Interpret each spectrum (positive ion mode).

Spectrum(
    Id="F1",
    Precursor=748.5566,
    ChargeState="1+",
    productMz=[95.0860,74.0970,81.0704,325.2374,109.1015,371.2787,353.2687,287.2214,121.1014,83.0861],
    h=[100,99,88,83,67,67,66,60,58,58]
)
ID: Small ions: 109.1015 C8H13+, 95.0860 C7H11+, 83.0861 C6H11+, 81.0704 C6H9+. No formula scored well. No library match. Observed at 619 s.

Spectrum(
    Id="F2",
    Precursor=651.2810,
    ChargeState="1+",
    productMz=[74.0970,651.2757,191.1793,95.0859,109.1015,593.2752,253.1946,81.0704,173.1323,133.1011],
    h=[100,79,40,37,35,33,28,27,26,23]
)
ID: Small ions: 109.1015 C8H13+, 95.0859 C7H11+, 81.0704 C6H9+. No formula scored well. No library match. Observed at 620 s.

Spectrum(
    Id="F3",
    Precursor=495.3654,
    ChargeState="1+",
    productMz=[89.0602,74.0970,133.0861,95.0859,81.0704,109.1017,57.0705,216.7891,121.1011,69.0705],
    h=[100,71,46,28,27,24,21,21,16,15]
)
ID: Small ions: 109.1017 C8H13+, 95.0859 C7H11+, 89.0602 C4H9O2+, 81.0704 C6H9+. Possible markers: 89.0602 (polyethylene glycol unit). No formula scored well. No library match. Observed at 620 s.

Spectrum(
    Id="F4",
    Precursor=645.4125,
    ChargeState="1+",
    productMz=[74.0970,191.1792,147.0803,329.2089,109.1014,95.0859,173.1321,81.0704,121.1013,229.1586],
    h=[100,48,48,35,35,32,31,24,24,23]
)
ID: Small ions: 147.0803 C10H11O+, 109.1014 C8H13+, 95.0859 C7H11+, 81.0704 C6H9+, 74.0970 C4H12N+. No formula scored well. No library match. Observed at 621 s.

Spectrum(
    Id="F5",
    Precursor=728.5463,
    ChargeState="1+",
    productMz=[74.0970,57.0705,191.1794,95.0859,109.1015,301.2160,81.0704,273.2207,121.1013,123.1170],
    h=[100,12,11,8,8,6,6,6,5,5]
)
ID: Ranked ion formulas (unconfirmed): C44H74NO7+ 0.66. If right, neutral C44H73NO7, [M+H]+. Under C44H74NO7+: main product ions: 301.2160 C20H29O2+, 273.2207 C19H29O+, 191.1794 C14H23+, 109.1015 C8H13+, 95.0859 C7H11+, 81.0704 C6H9+, 74.0970 C4H12N+, 57.0705 C4H9+. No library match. Observed at 621 s.

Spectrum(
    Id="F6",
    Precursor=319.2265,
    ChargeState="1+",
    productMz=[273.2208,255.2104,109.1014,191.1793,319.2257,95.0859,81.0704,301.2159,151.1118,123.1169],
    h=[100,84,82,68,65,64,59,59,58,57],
    label=["C19H29O+ (loss of CH2O2)","C19H27+ (loss of CH2O2 + H2O)","C8H13+","C14H23+","C20H31O3+ precursor","C7H11+","C6H9+","C20H29O2+ (loss of H2O)","C10H15O+",""]
)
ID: Likely formula C20H30O3 ([M+H]+, ion C20H31O3+). Confidence 0.79. Observed at 621 s.
Chance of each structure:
- Isosteviol, CC12CCC3C(CCC4C(C)(C(=O)O)CCCC34C)(CC1=O)C2 as [M+H]+: 12%
- Steviol, C=C1CC23CCC4C(C)(C(=O)O)CCCC4(C)C2CCC1(O)C3 as [M+H]+: 9%
- C=C1CCC2C(C)(C(=O)O)CCCC2(C)C1CCC(=CCO)CO as [M+H-H2O]+: 7%
- CC(C)C1=CC2(O)CCC3C(C)(C)CCCC34C(=O)OC24CC1 as [M+H]+: 5%
- none of these: 67%

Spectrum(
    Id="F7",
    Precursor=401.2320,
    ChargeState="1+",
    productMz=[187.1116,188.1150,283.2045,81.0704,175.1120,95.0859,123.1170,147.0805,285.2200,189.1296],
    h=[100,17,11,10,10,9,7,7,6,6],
    label=["C13H15O+","","","C6H9+","C12H15O+","C7H11+","","C10H11O+","",""]
)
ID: Tentatively Abiesadine q, CC(C)c1ccc2c(c1)C(=O)CC1C(C)(COC(=O)CCC(=O)O)CCCC21C or a related isomer (C24H32O5, [M+H]+). Likely class: Prenol lipids. Confidence 0.52. Observed at 622 s.
Chance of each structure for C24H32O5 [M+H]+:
- Abiesadine q, CC(C)c1ccc2c(c1)C(=O)CC1C(C)(COC(=O)CCC(=O)O)CCCC21C: 25%
- COC(=O)CC(=O)OCC1(C)CCCC2(C)c3ccc(C(C)C)cc3C(=O)CC12 (in silico): 4%
- none of these: 71%

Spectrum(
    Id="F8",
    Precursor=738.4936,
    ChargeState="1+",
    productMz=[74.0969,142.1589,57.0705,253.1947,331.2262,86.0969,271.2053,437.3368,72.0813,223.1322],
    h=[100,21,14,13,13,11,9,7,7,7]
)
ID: Small ions: 142.1589 C9H20N+, 86.0969 C5H12N+, 74.0969 C4H12N+, 72.0813 C4H10N+. No formula scored well. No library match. Observed at 624 s.

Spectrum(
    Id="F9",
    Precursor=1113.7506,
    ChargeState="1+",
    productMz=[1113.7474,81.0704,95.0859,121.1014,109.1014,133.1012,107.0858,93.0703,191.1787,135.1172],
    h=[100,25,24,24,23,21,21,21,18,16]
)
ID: Small ions: 109.1014 C8H13+, 107.0858 C8H11+, 95.0859 C7H11+, 93.0703 C7H9+, 81.0704 C6H9+. No formula scored well. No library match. Observed at 624 s.

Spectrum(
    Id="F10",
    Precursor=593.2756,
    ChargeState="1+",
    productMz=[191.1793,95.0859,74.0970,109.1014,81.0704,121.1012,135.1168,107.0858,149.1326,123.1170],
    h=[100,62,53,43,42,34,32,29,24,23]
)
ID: Small ions: 149.1326 C11H17+, 109.1014 C8H13+, 107.0858 C8H11+, 95.0859 C7H11+, 81.0704 C6H9+, 74.0970 C4H12N+. Ranked ion formulas (unconfirmed): C22H45N2O16+ 0.23; C35H37N4O5+ 0.09. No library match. Observed at 626 s.

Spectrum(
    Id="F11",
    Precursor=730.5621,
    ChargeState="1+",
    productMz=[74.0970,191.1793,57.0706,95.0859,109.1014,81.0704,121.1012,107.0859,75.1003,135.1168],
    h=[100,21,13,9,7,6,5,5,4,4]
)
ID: Small ions: 109.1014 C8H13+, 107.0859 C8H11+, 95.0859 C7H11+, 81.0704 C6H9+. No formula scored well. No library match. Observed at 627 s.

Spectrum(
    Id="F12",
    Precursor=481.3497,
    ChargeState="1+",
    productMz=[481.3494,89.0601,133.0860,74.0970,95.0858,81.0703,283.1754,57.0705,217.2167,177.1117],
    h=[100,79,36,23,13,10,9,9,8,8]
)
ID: Small ions: 95.0858 C7H11+, 89.0601 C4H9O2+, 81.0703 C6H9+, 74.0970 C4H12N+. Possible markers: 89.0601 (polyethylene glycol unit). No formula scored well. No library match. Observed at 627 s.

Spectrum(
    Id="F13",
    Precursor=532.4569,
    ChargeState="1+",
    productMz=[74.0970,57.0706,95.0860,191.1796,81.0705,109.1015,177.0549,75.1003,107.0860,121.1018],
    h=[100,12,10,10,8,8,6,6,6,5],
    label=["C4H12N+","C4H9+","C7H11+","C14H23+","C6H9+","C8H13+","","","C8H11+",""]
)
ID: Best ion formula, uncertain: C30H62NO6+. Another ion of the same compound would help confirm this. Confidence 0.73. Observed at 628 s.

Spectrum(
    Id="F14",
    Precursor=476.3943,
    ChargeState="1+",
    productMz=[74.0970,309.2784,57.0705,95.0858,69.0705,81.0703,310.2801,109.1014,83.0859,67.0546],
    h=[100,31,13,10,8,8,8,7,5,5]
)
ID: Ranked ion formulas (unconfirmed): C26H54NO6+ 0.61. Under C26H54NO6+: fragment formulas: 109.1014 C8H13+, 95.0858 C7H11+, 83.0859 C6H11+, 81.0703 C6H9+, 69.0705 C5H9+, 67.0546 C5H7+, 57.0705 C4H9+. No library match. Observed at 628 s.

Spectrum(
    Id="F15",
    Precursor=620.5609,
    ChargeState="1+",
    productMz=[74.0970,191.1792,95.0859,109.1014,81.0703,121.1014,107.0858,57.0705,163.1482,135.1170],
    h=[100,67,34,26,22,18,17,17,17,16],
    label=["","C14H23+","C7H11+","C8H13+","C6H9+","","C8H11+","C4H9+","C12H19+",""]
)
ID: Best ion formula, uncertain: C39H74NO4+. Confidence 0.79. Observed at 628 s.

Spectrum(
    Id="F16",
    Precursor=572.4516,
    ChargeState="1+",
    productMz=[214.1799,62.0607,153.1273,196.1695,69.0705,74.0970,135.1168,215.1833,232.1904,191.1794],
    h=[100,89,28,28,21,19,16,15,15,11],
    label=["C12H24NO2+","C2H8NO+","C10H17O+","C12H22NO+","C5H9+","C4H12N+","","","C12H26NO3+","C14H23+"]
)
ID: Best ion formula, uncertain: C32H62NO7+. Another ion of the same compound would help confirm this. Confidence 0.80. Observed at 629 s.

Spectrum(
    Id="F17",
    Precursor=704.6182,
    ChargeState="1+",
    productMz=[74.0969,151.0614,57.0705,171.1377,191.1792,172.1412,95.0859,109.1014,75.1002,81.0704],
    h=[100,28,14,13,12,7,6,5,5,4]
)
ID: Ranked ion formulas (unconfirmed): C44H82NO5+ 0.71. Under C44H82NO5+: assigned ions: 191.1792 C14H23+, 171.1377 C10H19O2+, 109.1014 C8H13+, 95.0859 C7H11+, 57.0705 C4H9+. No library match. Observed at 629 s.

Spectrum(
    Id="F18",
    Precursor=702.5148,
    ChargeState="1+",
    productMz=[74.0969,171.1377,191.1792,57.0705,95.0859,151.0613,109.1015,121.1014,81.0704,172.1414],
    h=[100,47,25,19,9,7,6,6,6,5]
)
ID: Small ions: 171.1377 C10H19O2+, 151.0613 C6H7N4O+, 109.1015 C8H13+, 95.0859 C7H11+, 81.0704 C6H9+, 74.0969 C4H12N+. No formula scored well. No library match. Observed at 630 s.

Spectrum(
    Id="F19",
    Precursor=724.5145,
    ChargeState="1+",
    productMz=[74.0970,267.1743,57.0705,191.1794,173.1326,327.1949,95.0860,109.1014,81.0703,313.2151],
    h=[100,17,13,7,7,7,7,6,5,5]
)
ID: Ranked ion formulas (unconfirmed): C44H70NO7+ 0.67. If right, neutral C44H69NO7, [M+H]+. Under C44H70NO7+: main product ions: 327.1949 C21H27O3+, 267.1743 C19H23O+, 191.1794 C14H23+, 109.1014 C8H13+, 95.0860 C7H11+, 81.0703 C6H9+, 74.0970 C4H12N+, 57.0705 C4H9+. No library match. Observed at 631 s.

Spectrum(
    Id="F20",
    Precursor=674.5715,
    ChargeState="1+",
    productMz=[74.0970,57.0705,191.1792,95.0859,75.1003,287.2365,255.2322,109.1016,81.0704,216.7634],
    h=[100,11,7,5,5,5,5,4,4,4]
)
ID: Ranked ion formulas (unconfirmed): C42H76NO5+ 0.82. Under C42H76NO5+: main product ions: 287.2365 C20H31O+, 255.2322 C16H31O2+, 191.1792 C14H23+, 109.1016 C8H13+, 95.0859 C7H11+, 81.0704 C6H9+, 57.0705 C4H9+. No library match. Observed at 631 s.

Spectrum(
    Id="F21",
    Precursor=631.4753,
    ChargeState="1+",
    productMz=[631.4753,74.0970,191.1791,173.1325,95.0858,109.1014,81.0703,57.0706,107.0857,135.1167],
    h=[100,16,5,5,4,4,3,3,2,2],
    label=["C33H68NaO9+ precursor","","C14H23+","","C7H11+","C8H13+","C6H9+","C4H9+","C8H11+",""]
)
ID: Likely formula C33H68O9 ([M+Na]+, ion C33H68NaO9+). Likely class: Organooxygen compounds. Another ion of the same compound would help confirm this. Confidence 0.91. Observed at 631 s.

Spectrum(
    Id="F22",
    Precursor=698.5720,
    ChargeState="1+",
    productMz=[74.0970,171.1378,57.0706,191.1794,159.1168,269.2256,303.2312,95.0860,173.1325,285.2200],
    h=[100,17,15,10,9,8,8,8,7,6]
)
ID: Small ions: 171.1378 C10H19O2+, 95.0860 C7H11+. No formula scored well. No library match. Observed at 633 s.

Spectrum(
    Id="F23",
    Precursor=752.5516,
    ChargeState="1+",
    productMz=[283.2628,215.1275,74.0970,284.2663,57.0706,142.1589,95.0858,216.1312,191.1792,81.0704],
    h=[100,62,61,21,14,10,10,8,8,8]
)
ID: Small ions: 142.1589 C9H20N+, 95.0858 C7H11+, 81.0704 C6H9+, 74.0970 C4H12N+. No formula scored well. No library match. Observed at 633 s.

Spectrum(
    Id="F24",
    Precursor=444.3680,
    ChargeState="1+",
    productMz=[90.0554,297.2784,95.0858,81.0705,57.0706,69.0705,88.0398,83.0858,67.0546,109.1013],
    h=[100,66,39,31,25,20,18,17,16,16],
    label=["C3H8NO2+","C19H37O2+","C7H11+","C6H9+","C4H9+","C5H9+","C3H6NO2+","C6H11+","C5H7+","C8H13+"]
)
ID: Likely formula C25H49NO5 ([M+H]+, ion C25H50NO5+). Confidence 0.81. Observed at 634 s.

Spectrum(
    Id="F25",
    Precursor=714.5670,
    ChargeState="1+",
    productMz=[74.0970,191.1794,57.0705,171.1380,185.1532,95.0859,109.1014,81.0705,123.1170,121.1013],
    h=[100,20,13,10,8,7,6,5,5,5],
    label=["","C14H23+","C4H9+","C10H19O2+","C11H21O2+","C7H11+","C8H13+","C6H9+","",""]
)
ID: Best ion formula, uncertain: C44H76NO6+. Confidence 0.60. Observed at 635 s.

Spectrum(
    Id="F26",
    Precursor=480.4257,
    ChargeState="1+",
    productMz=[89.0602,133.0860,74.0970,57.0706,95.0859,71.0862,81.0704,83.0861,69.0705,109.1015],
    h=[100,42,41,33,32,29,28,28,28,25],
    label=["","","","C4H9+","C7H11+","C5H11+","C6H9+","C6H11+","C5H9+","C8H13+"]
)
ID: Ion formula C26H58NO6+; adduct and structure open. A better scan would help confirm this. Confidence 0.92. Observed at 637 s.

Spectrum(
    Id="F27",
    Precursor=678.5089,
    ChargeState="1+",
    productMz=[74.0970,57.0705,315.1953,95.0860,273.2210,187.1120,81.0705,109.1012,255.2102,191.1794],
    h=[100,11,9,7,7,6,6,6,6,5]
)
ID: Small ions: 109.1012 C8H13+, 95.0860 C7H11+. No formula scored well. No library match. Observed at 638 s.

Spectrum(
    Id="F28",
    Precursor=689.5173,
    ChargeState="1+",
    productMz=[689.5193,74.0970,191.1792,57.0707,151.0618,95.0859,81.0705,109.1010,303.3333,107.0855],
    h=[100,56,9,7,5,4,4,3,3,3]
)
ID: Small ions: 151.0618 C6H7N4O+, 109.1010 C8H13+, 107.0855 C8H11+, 95.0859 C7H11+. No formula scored well. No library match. Observed at 638 s.

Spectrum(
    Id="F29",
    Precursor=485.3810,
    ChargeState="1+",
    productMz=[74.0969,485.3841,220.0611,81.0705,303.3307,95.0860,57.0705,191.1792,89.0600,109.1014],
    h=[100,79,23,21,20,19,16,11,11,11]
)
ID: Ion formula C26H54NaO6+; adduct and structure open. Another ion of the same compound would help confirm this. Observed at 638 s.

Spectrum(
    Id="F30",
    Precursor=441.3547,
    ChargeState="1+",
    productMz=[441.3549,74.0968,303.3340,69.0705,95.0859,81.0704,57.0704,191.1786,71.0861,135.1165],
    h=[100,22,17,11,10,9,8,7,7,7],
    label=["C24H50NaO5+ precursor","","","C5H9+","C7H11+","C6H9+","C4H9+","","C5H11+",""]
)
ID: Best ion formula, uncertain: C24H50NaO5+. Another ion of the same compound would help confirm this. Confidence 0.76. Observed at 639 s.

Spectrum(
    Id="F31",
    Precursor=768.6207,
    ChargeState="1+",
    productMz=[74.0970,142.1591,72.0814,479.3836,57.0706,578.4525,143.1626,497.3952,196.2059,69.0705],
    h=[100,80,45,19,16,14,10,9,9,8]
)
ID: Small ions: 142.1591 C9H20N+. No formula scored well. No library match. Observed at 639 s.

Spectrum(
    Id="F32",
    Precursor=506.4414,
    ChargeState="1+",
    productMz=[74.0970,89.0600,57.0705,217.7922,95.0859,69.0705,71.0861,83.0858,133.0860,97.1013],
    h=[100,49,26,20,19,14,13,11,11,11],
    label=["","","C4H9+","","C7H11+","C5H9+","C5H11+","C6H11+","","C7H13+"]
)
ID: Best ion formula, uncertain: C28H60NO6+. Confidence 0.84. Observed at 640 s.

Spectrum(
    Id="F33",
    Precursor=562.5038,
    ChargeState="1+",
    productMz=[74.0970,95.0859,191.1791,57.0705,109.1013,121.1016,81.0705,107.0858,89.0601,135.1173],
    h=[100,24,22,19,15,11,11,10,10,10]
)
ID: Small ions: 109.1013 C8H13+, 107.0858 C8H11+, 95.0859 C7H11+, 89.0601 C4H9O2+. No formula scored well. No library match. Observed at 640 s.

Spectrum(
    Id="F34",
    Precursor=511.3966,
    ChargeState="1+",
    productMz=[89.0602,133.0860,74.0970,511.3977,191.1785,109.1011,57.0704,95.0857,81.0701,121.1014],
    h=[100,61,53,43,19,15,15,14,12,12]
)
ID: Best ion formula, uncertain: C33H52NO3+. What was isolated is the M+1 isotope of that ion. Confidence 0.59. Observed at 641 s.

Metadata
Source given for the study: environmental samples
Instrument: Q Exactive HF
Preparation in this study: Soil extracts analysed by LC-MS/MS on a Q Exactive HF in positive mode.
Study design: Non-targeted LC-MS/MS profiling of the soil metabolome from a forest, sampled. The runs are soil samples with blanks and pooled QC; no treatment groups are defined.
Setting: forest
Material: forest soil
Method: positive mode LC-MS/MS, Q Exactive HF
Study: Tuebingen Forest Soil Meta-Metabolome
